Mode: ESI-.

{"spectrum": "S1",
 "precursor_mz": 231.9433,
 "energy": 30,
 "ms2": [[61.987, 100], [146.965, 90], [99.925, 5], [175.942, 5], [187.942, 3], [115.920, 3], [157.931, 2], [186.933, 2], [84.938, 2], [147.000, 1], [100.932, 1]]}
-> Reads as inorganic or metal-containing ion. Confidence 0.80. Retention time: 14.4 min.

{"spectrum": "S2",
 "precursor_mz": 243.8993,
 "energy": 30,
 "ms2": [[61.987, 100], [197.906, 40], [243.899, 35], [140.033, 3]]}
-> Reads as inorganic or metal-containing ion. This scan alone may not settle the call. Confidence 0.78. Retention time: 14.5 min.

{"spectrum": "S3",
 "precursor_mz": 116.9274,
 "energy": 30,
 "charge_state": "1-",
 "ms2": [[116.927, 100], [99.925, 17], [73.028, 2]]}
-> Reads as inorganic or metal-containing ion. This scan alone may not settle the call. Confidence 0.77. Retention time: 14.4 min.

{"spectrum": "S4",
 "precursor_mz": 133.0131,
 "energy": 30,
 "ms2": [[115.003, 100, "C4H3O4- loss of H2O"], [71.013, 61, "C3H3O2- loss of CH2O3"], [133.013, 20, "C4H5O5- (precursor)"], [92.967, 11]]}
-> Composition C4H5O5-; not identified further. This scan alone may not settle the call. Confidence 0.94. Retention time: 14.5 min.

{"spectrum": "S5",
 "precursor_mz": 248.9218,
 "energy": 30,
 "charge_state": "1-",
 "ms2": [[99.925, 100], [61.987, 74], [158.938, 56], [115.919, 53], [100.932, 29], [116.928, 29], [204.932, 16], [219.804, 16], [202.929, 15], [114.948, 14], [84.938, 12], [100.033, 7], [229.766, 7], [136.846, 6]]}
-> Reads as inorganic or metal-containing ion. Confidence 0.80. Retention time: 14.4 min.

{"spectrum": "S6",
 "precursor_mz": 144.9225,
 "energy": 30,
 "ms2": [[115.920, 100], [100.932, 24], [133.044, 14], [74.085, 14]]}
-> Reads as inorganic or metal-containing ion. Confidence 0.80. Retention time: 14.5 min.

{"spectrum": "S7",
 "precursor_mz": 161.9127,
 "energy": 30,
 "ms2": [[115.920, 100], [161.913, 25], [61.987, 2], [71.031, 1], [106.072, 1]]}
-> Reads as inorganic or metal-containing ion. Confidence 0.65. Retention time: 14.4 min.

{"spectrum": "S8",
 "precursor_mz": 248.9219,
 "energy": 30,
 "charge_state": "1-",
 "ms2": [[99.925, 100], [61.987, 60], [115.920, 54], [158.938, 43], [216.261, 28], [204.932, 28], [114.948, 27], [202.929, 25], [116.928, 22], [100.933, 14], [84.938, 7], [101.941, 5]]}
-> Reads as inorganic or metal-containing ion. Confidence 0.80. Retention time: 14.5 min.

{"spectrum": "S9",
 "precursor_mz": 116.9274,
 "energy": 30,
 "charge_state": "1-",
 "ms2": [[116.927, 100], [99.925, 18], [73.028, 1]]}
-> Reads as inorganic or metal-containing ion. This scan alone may not settle the call. Confidence 0.78. Retention time: 14.4 min.

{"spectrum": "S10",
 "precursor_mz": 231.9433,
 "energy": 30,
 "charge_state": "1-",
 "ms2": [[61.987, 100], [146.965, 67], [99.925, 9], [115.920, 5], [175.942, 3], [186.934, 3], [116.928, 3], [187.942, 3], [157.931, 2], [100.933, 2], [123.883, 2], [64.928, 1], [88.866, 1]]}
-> Reads as inorganic or metal-containing ion. Confidence 0.80. Retention time: 14.5 min.

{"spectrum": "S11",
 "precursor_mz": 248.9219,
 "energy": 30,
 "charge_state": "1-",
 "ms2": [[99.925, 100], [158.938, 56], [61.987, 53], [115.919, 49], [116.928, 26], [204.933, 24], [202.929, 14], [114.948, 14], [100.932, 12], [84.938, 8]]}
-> Reads as inorganic or metal-containing ion. Confidence 0.80. Retention time: 14.4 min.

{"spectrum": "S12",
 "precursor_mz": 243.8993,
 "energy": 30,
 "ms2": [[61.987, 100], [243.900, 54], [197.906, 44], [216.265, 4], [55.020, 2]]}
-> Reads as inorganic or metal-containing ion. This scan alone may not settle the call. Confidence 0.78. Retention time: 14.4 min.

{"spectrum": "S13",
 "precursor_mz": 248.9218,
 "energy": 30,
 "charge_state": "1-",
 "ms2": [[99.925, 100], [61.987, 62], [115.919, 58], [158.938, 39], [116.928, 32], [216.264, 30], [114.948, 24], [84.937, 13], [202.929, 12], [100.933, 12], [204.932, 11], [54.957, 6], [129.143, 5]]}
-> Reads as inorganic or metal-containing ion. Confidence 0.80. Retention time: 14.5 min.

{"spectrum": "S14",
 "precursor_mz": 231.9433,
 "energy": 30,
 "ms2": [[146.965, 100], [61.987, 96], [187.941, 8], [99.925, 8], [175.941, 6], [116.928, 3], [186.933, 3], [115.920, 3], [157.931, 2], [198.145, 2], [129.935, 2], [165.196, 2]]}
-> Reads as inorganic or metal-containing ion. Confidence 0.80. Retention time: 14.4 min.

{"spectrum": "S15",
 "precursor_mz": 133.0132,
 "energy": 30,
 "ms2": [[115.003, 100, "C4H3O4- loss of H2O"], [71.013, 30, "C3H3O2- loss of CH2O3"], [133.013, 16, "C4H5O5- (precursor)"], [87.894, 8]]}
-> Composition C4H5O5-; not identified further. This scan alone may not settle the call. Confidence 0.96. Retention time: 14.4 min.

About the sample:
Sample origin: Arabidopsis thaliana
Mass spectrometer: Thermo Q Exactive HF hybrid Orbitrap
Preparation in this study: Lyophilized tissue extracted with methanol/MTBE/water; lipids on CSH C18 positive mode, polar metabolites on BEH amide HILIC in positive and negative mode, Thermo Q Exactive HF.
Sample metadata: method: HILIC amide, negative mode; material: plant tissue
Dataset: Arabidopsis Nit1 knockout metabolomics
